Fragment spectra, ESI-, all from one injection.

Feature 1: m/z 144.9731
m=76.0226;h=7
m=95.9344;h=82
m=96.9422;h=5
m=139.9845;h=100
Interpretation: Likely inorganic or metal-containing ion.

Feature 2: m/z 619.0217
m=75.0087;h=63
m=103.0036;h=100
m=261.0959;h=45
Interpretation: Ranked ion formulas (unconfirmed): C22H19O19S-, score 0.42. Fragments with one fitting formula: 103.0036 C3H3O4-, 75.0087 C2H3O3-.

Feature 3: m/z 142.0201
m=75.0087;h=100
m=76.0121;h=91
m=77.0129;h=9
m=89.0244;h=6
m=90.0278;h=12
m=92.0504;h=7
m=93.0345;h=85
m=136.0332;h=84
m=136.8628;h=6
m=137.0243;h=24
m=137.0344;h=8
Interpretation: No annotation.

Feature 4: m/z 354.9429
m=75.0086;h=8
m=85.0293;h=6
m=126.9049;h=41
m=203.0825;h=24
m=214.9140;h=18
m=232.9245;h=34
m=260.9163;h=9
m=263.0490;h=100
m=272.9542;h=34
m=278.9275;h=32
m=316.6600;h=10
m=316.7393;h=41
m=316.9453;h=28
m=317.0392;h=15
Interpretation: Likely inorganic or metal-containing ion.

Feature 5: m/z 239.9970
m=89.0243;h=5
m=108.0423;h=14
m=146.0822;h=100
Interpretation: Not annotated.

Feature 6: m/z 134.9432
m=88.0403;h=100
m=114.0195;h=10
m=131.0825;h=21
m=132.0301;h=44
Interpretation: Unassigned.

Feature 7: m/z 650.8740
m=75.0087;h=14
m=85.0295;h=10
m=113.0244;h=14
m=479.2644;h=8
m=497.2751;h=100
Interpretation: Fragments with one fitting formula: 113.0244 C5H5O3-, 85.0295 C4H5O2-, 75.0087 C2H3O3-.

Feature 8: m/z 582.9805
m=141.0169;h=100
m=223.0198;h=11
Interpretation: Reads as salt cluster ion (C12H21O16PNa4K-).

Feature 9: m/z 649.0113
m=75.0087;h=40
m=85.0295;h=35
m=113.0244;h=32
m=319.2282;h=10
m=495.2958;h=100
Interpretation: Fragments with one fitting formula: 113.0244 C5H5O3-, 85.0295 C4H5O2-, 75.0087 C2H3O3-.

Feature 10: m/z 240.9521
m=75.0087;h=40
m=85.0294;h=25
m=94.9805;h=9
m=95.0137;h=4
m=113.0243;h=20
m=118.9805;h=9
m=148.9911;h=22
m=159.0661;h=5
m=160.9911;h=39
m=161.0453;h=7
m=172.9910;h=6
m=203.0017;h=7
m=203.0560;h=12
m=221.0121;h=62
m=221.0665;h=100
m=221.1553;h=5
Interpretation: No confident match or formula.

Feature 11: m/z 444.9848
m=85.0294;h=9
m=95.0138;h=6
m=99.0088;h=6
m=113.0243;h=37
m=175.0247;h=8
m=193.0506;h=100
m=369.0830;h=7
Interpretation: Fragments with one fitting formula: 113.0243 C5H5O3-, 99.0088 C4H3O3-, 95.0138 C5H3O2-, 85.0294 C4H5O2-.

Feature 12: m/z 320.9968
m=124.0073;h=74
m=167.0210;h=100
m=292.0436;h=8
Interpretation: Ranked ion formulas (unconfirmed): C8H9N4O6S2-, score 0.33.

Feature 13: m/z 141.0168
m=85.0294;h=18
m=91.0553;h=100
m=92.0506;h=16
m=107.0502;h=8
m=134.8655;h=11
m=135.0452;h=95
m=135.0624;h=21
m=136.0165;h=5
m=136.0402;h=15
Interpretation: Fragments with one fitting formula: 85.0294 C4H5O2-.

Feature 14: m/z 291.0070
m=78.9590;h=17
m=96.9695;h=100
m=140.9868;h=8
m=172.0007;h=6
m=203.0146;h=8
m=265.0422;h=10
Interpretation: Tentative composition C7H14Cl2N2O4P-.
Chance of each structure for C7H15Cl2N2O4P [M-H]-: Perfosfamide, O=P1(N(CCCl)CCCl)NC(OO)CCO1 0.25; Carboxyifosfamide, O=C(O)CCOP(=O)(NCCCl)NCCCl 0.05; other 0.70

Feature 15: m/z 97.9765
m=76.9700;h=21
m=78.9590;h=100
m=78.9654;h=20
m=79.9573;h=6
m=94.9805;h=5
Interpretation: Likely inorganic or metal-containing ion.

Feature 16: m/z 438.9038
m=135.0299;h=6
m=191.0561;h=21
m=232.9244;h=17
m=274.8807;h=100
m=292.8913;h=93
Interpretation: Likely inorganic or metal-containing ion.

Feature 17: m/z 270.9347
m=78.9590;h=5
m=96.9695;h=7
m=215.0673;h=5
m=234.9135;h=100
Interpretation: Likely inorganic or metal-containing ion.

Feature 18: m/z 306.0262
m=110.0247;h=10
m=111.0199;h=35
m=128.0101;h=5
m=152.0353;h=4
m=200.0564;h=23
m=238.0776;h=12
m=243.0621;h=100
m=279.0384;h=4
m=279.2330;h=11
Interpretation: Fragments with one fitting formula: 111.0199 C4H3N2O2-, 110.0247 C5H4NO2-.

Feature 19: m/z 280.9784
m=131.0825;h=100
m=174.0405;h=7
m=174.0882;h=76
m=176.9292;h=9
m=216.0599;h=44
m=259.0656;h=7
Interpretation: Unassigned.

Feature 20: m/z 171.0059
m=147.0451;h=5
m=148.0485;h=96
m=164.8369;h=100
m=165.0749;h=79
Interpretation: Tentative composition C3H8O6P-. Some main peaks are unassigned, so the spectrum may be mixed.

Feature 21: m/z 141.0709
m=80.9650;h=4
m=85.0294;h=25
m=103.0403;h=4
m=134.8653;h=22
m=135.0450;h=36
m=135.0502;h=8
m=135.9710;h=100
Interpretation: Tentative composition C11H9-. Some main peaks are unassigned, so the spectrum may be mixed.

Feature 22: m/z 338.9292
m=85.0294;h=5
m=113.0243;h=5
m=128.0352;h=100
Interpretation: Ranked ion formulas (unconfirmed): C8H8BrN2O6S-, score 0.10. Fragments with one fitting formula: 128.0352 C5H6NO3-, 113.0243 C5H5O3-, 85.0294 C4H5O2-.
